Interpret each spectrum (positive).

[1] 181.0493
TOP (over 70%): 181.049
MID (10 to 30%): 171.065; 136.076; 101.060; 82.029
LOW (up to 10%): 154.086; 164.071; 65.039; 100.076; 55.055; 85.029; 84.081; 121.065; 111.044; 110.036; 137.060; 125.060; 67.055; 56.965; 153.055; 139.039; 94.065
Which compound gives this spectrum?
Mass differences fit CO to 153.055, C2H2O to 139.039, CO2 to 137.060. By mass alone: 153.055 C8H9O3+, 139.039 C7H7O3+, 85.029 C4H5O2+, 67.055 C5H7+, 65.039 C5H5+, 55.055 C4H7+. Retention 0.7 min.

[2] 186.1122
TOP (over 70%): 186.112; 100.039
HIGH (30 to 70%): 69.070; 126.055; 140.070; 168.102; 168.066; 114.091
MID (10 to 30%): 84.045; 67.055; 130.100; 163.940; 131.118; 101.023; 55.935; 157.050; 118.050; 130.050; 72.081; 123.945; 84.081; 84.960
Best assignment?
Tentative composition C9H16NO3+. Confidence 0.72. Retention 0.7 min.
Assigned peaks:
- m/z 67.055 C5H7+
- m/z 69.070 C5H9+
- m/z 72.081 C4H10N+
- m/z 84.045 C4H6NO+
- m/z 84.081 C5H10N+
- m/z 100.039 C4H6NO2+ (C5H10O lost)
- m/z 101.023 C4H5O3+ (C5H11N lost)
- m/z 114.091 C6H12NO+ (C3H4O2 lost)
- m/z 118.050 C4H8NO3+ (C5H8 lost)
- m/z 126.055 C6H8NO2+ (C3H8O lost)
- m/z 130.050 C5H8NO3+ (C4H8 lost)
- m/z 140.070 C7H10NO2+ (C2H6O lost)
- m/z 168.102 C9H14NO2+ (H2O lost)
- m/z 186.112 C9H16NO3+ precursor

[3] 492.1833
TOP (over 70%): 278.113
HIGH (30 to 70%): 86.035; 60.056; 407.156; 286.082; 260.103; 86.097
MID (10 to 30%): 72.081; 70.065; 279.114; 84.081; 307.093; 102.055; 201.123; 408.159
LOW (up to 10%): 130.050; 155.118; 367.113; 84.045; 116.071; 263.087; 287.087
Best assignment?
By mass alone: 130.050 C5H8NO3+, 116.071 C5H10NO2+, 102.055 C4H8NO2+, 86.097 C5H12N+, 84.081 C5H10N+, 84.045 C4H6NO+, 72.081 C4H10N+, 70.065 C4H8N+. Formula candidates: C19H30N3O12+ (score 0.09, explains 96%). Retention 0.7 min.

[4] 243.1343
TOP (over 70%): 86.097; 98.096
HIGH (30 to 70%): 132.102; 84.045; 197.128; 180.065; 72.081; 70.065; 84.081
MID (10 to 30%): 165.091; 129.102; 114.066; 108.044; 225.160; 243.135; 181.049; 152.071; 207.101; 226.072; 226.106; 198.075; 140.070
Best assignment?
The ion is C11H19N2O4+. A better scan would help confirm this. Confidence 0.97. Retention 0.7 min.
Assigned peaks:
- m/z 70.065 C4H8N+
- m/z 72.081 C4H10N+
- m/z 84.045 C4H6NO+
- m/z 84.081 C5H10N+
- m/z 86.097 C5H12N+
- m/z 98.096 C6H12N+
- m/z 108.044 C6H6NO+
- m/z 129.102 C6H13N2O+
- m/z 132.102 C6H14NO2+
- m/z 140.070 C7H10NO2+
- m/z 152.071 C8H10NO2+ (C3H9NO2 lost)
- m/z 165.091 C10H13O2+ (CH6N2O2 lost)
- m/z 180.065 C9H10NO3+ (C2H9NO lost)
- m/z 197.128 C10H17N2O2+ (CH2O2 lost)
- m/z 198.075 C9H12NO4+ (C2H7N lost)
- m/z 243.135 C11H19N2O4+ precursor

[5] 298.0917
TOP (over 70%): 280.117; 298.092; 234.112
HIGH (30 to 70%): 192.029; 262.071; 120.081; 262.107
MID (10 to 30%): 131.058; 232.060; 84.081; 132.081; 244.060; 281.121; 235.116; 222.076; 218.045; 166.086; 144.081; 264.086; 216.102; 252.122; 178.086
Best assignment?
Tentative composition C13H16NO7+. A better scan would help confirm this. Confidence 0.79. Retention 0.7 min.
Assigned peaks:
- m/z 84.081 C5H10N+
- m/z 120.081 C8H10N+
- m/z 132.081 C9H10N+
- m/z 144.081 C10H10N+
- m/z 166.086 C9H12NO2+
- m/z 178.086 C10H12NO2+
- m/z 192.029 C9H6NO4+
- m/z 218.045 C11H8NO4+ (C2H8O3 lost)
- m/z 222.076 C11H12NO4+ (C2H4O3 lost)
- m/z 232.060 C12H10NO4+ (CH6O3 lost)
- m/z 244.060 C13H10NO4+ (3 H2O lost)
- m/z 262.071 C13H12NO5+ (2 H2O lost)
- m/z 298.092 C13H16NO7+ precursor

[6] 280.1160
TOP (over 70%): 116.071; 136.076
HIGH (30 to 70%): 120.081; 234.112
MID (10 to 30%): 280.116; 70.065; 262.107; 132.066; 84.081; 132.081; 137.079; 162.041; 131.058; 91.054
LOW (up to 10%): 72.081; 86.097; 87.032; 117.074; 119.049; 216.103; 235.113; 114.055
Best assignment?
Tentative composition C14H18NO5+. A better scan would help confirm this. Confidence 0.72. Retention 0.7 min.
Assigned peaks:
- m/z 70.065 C4H8N+
- m/z 72.081 C4H10N+
- m/z 84.081 C5H10N+
- m/z 86.097 C5H12N+
- m/z 91.054 C7H7+
- m/z 114.055 C5H8NO2+
- m/z 116.071 C5H10NO2+
- m/z 119.049 C8H7O+
- m/z 120.081 C8H10N+
- m/z 132.066 C5H10NO3+
- m/z 132.081 C9H10N+
- m/z 136.076 C8H10NO+
- m/z 216.103 C13H14NO2+ (CH2O2 + H2O lost)
- m/z 234.112 C13H16NO3+ (CH2O2 lost)
- m/z 262.107 C14H16NO4+ (H2O lost)
- m/z 280.116 C14H18NO5+ precursor

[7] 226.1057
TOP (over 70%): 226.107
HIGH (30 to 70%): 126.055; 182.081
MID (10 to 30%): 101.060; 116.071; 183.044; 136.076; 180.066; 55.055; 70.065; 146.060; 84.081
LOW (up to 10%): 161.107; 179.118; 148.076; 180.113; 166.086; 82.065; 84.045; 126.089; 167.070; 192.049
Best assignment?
Tentative composition C11H16NO4+. A better scan would help confirm this. Confidence 0.88. Retention 0.7 min.
Assigned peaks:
- m/z 55.055 C4H7+
- m/z 70.065 C4H8N+
- m/z 82.065 C5H8N+
- m/z 84.045 C4H6NO+
- m/z 84.081 C5H10N+
- m/z 101.060 C5H9O2+
- m/z 116.071 C5H10NO2+
- m/z 126.055 C6H8NO2+
- m/z 136.076 C8H10NO+ (C3H6O3 lost)
- m/z 146.060 C9H8NO+ (C2H8O3 lost)
- m/z 148.076 C9H10NO+ (C2H6O3 lost)
- m/z 166.086 C9H12NO2+ (C2H4O2 lost)
- m/z 167.070 C9H11O3+ (C2H5NO lost)
- m/z 180.066 C9H10NO3+ (C2H6O lost)
- m/z 182.081 C9H12NO3+ (C2H4O lost)
- m/z 226.107 C11H16NO4+ precursor

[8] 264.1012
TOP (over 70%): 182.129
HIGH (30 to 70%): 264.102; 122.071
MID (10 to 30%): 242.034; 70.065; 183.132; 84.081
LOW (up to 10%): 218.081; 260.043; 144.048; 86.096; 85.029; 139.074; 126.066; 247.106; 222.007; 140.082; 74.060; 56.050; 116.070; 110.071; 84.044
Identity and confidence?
Formula candidates: C9H18N3O4S+ (score 0.80, explains 72%). The first would be C9H17N3O4S as [M+H]+. If C9H18N3O4S+: main product ions: 182.129 C9H16N3O+, 144.048 C6H10NOS+, 126.066 C5H8N3O+, 122.071 C6H8N3+, 86.096 C5H12N+, 85.029 C4H5O2+, 84.081 C5H10N+, 70.065 C4H8N+. Retention 0.7 min.

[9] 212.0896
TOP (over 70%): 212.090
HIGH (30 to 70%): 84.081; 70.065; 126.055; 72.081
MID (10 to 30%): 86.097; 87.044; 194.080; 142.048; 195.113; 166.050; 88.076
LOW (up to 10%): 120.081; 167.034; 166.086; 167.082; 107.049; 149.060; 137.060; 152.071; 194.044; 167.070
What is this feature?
Tentative composition C8H15NNaO4+. This spectrum alone may not be enough to confirm it. Confidence 0.58. Retention 0.7 min.
Assigned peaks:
- m/z 70.065 C4H8N+
- m/z 72.081 C4H10N+
- m/z 84.081 C5H10N+
- m/z 86.097 C5H12N+
- m/z 87.044 C4H7O2+
- m/z 88.076 C4H10NO+
- m/z 107.049 C7H7O+
- m/z 120.081 C8H10N+ (H5NaO4 lost)
- m/z 126.055 C6H8NO2+ (C2H7NaO2 lost)
- m/z 137.060 C8H9O2+ (H6NNaO2 lost)
- m/z 142.048 C4H9NNaO3+ (C4H6O lost)
- m/z 152.071 C8H10NO2+ (H5NaO2 lost)
- m/z 194.080 C8H13NNaO3+ (H2O lost)
- m/z 212.090 C8H15NNaO4+ precursor

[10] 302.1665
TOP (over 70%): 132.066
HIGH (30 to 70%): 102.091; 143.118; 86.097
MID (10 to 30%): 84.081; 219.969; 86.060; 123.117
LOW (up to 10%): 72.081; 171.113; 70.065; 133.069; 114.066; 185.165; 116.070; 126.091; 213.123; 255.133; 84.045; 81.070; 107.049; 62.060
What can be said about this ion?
By mass alone: 123.117 C9H15+, 116.070 C5H10NO2+, 86.097 C5H12N+, 86.060 C4H8NO+, 84.081 C5H10N+, 72.081 C4H10N+, 70.065 C4H8N+. Retention 0.7 min.

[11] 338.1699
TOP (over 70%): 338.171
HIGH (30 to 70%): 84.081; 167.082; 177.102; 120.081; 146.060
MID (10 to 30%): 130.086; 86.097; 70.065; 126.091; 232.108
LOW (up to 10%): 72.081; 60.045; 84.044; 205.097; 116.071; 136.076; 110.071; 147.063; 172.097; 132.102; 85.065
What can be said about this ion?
Tentative composition C16H24N3O5+. A better scan would help confirm this. Confidence 0.74. Retention 0.7 min.
Assigned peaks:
- m/z 60.045 C2H6NO+
- m/z 70.065 C4H8N+
- m/z 72.081 C4H10N+
- m/z 84.044 C4H6NO+
- m/z 84.081 C5H10N+
- m/z 85.065 C5H9O+
- m/z 86.097 C5H12N+
- m/z 110.071 C5H8N3+
- m/z 116.071 C5H10NO2+
- m/z 120.081 C8H10N+
- m/z 126.091 C7H12NO+
- m/z 130.086 C6H12NO2+
- m/z 132.102 C6H14NO2+
- m/z 136.076 C8H10NO+
- m/z 146.060 C9H8NO+
- m/z 167.082 C8H11N2O2+
- m/z 172.097 C8H14NO3+
- m/z 177.102 C10H13N2O+
- m/z 205.097 C11H13N2O2+
- m/z 232.108 C12H14N3O2+
- m/z 338.171 C16H24N3O5+ precursor

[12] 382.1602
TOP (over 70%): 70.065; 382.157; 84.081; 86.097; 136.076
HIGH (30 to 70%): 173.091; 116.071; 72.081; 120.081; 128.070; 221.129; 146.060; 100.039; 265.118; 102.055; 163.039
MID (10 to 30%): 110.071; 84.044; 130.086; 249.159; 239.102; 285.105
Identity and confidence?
By mass alone: 120.081 C8H10N+, 116.071 C5H10NO2+, 102.055 C4H8NO2+, 100.039 C4H6NO2+, 86.097 C5H12N+, 84.081 C5H10N+, 84.044 C4H6NO+, 72.081 C4H10N+, 70.065 C4H8N+. Formula candidates: C17H24N3O7+ (score 0.24, explains 100%). Retention 0.7 min.

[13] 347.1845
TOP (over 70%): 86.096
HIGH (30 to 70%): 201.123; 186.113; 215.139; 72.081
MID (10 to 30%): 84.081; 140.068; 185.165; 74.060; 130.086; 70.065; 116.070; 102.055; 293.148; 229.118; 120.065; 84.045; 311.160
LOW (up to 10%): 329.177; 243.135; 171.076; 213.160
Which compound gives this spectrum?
By mass alone: 171.076 C7H11N2O3+, 120.065 C4H10NO3+, 116.070 C5H10NO2+, 102.055 C4H8NO2+, 86.096 C5H12N+, 84.081 C5H10N+, 84.045 C4H6NO+, 74.060 C3H8NO+, 72.081 C4H10N+, 70.065 C4H8N+. Retention 0.7 min.

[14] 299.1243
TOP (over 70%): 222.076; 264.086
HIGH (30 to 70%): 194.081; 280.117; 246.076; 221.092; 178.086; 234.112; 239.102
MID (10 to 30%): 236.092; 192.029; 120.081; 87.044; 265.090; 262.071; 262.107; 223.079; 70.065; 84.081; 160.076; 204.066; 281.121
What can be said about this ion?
Tentative composition C13H19N2O6+. A better scan would help confirm this. Confidence 0.73. Retention 0.7 min.
Assigned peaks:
- m/z 70.065 C4H8N+
- m/z 84.081 C5H10N+
- m/z 87.044 C4H7O2+
- m/z 120.081 C8H10N+
- m/z 160.076 C10H10NO+
- m/z 178.086 C10H12NO2+
- m/z 194.081 C10H12NO3+
- m/z 204.066 C11H10NO3+ (C2H9NO3 lost)
- m/z 221.092 C11H13N2O3+ (C2H6O3 lost)
- m/z 222.076 C11H12NO4+ (C2H7NO2 lost)
- m/z 236.092 C12H14NO4+ (CH5NO2 lost)
- m/z 239.102 C11H15N2O4+ (C2H4O2 lost)
- m/z 246.076 C13H12NO4+ (2 H2O + NH3 lost)
- m/z 264.086 C13H14NO5+ (H2O + NH3 lost)

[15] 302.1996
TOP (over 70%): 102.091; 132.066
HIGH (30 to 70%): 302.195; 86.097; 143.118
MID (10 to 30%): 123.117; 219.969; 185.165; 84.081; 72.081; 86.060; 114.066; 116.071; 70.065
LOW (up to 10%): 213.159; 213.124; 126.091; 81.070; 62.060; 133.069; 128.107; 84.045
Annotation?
By mass alone: 123.117 C9H15+, 86.097 C5H12N+, 86.060 C4H8NO+, 84.081 C5H10N+, 81.070 C6H9+, 72.081 C4H10N+, 70.065 C4H8N+, 62.060 C2H8NO+. Retention 0.8 min.

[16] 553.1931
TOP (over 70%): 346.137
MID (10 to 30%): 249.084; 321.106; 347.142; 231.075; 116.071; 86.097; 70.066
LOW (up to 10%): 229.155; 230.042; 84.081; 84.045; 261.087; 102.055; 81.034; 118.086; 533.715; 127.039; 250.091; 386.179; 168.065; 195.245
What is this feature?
By mass alone: 116.071 C5H10NO2+, 86.097 C5H12N+, 70.066 C4H8N+. Retention 0.8 min.

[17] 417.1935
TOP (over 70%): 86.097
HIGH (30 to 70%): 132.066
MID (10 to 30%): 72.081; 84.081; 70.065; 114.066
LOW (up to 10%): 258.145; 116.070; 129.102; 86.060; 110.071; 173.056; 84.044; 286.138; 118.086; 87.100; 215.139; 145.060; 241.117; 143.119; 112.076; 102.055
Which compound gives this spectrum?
By mass alone: 132.066 C5H10NO3+, 116.070 C5H10NO2+, 86.097 C5H12N+, 86.060 C4H8NO+, 84.081 C5H10N+, 84.044 C4H6NO+, 72.081 C4H10N+, 70.065 C4H8N+. Retention 0.8 min.

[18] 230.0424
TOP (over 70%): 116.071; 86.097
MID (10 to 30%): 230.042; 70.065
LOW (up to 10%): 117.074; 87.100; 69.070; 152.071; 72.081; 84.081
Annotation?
The ion is C10H9NNaO4+. This ion alone may not settle the call. Some main peaks are unassigned, so the spectrum may be mixed. Retention 0.8 min.

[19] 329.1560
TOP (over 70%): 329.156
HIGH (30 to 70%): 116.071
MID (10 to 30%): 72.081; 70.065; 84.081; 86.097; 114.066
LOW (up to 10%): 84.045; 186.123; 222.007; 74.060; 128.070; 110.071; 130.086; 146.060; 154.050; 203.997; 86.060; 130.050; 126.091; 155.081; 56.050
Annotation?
By mass alone: 116.071 C5H10NO2+, 110.071 C5H8N3+, 86.097 C5H12N+, 86.060 C4H8NO+, 84.081 C5H10N+, 84.045 C4H6NO+, 74.060 C3H8NO+, 72.081 C4H10N+, 70.065 C4H8N+, 56.050 C3H6N+. Retention 0.8 min.

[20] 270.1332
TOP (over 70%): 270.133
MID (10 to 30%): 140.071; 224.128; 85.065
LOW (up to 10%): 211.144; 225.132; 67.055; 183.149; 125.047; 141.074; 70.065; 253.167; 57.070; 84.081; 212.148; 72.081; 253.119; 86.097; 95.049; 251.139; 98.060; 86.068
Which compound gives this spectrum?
Tentative composition C13H20NO5+. This ion alone may not settle the call. Confidence 0.73. Retention 0.8 min.
Assigned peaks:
- m/z 57.070 C4H9+
- m/z 67.055 C5H7+
- m/z 70.065 C4H8N+
- m/z 84.081 C5H10N+
- m/z 85.065 C5H9O+
- m/z 140.071 C7H10NO2+
- m/z 224.128 C12H18NO3+ (CH2O2 lost)
- m/z 270.133 C13H20NO5+ precursor

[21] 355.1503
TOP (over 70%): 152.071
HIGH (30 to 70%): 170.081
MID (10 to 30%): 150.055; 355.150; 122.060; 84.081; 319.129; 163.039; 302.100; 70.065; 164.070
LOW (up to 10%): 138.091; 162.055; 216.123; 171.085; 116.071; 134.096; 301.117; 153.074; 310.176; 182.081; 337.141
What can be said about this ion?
Ion C16H23N2O7+, likely [M+H]+ of C16H22N2O7; structure open. Confidence 0.81. Retention 0.8 min.
Assigned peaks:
- m/z 70.065 C4H8N+
- m/z 84.081 C5H10N+
- m/z 116.071 C5H10NO2+
- m/z 122.060 C7H8NO+
- m/z 134.096 C9H12N+
- m/z 138.091 C8H12NO+
- m/z 150.055 C8H8NO2+
- m/z 152.071 C8H10NO2+
- m/z 162.055 C9H8NO2+
- m/z 163.039 C9H7O3+
- m/z 164.070 C9H10NO2+
- m/z 170.081 C8H12NO3+
- m/z 182.081 C9H12NO3+
- m/z 216.123 C10H18NO4+
- m/z 301.117 C16H17N2O4+ (3 H2O lost)
- m/z 319.129 C16H19N2O5+ (2 H2O lost)
- m/z 337.141 C16H21N2O6+ (H2O lost)
- m/z 355.150 C16H23N2O7+ precursor

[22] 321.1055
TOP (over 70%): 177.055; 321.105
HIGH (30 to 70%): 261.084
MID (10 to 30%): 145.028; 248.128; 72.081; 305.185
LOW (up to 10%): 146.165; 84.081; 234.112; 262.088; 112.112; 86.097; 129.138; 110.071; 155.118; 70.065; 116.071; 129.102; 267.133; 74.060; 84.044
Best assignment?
Tentative composition C13H18N2NaO6+. This ion alone may not settle the call. Confidence 0.54. Retention 0.8 min.
Assigned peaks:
- m/z 70.065 C4H8N+
- m/z 72.081 C4H10N+
- m/z 84.081 C5H10N+
- m/z 86.097 C5H12N+
- m/z 112.112 C7H14N+
- m/z 145.028 C9H5O2+
- m/z 155.118 C8H15N2O+
- m/z 177.055 C10H9O3+
- m/z 234.112 C13H16NO3+ (H2NNaO3 lost)
- m/z 261.084 C11H14N2NaO4+ (C2H4O2 lost)
- m/z 321.105 C13H18N2NaO6+ precursor

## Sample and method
Organism: Mus musculus
MS platform: Q Exactive
Preparation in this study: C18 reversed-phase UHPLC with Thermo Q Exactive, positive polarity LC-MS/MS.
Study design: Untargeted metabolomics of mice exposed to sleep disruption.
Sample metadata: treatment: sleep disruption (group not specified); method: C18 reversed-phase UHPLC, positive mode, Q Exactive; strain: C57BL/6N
Project: ONR MouseStudy
Keywords: Sleep disruption
MassIVE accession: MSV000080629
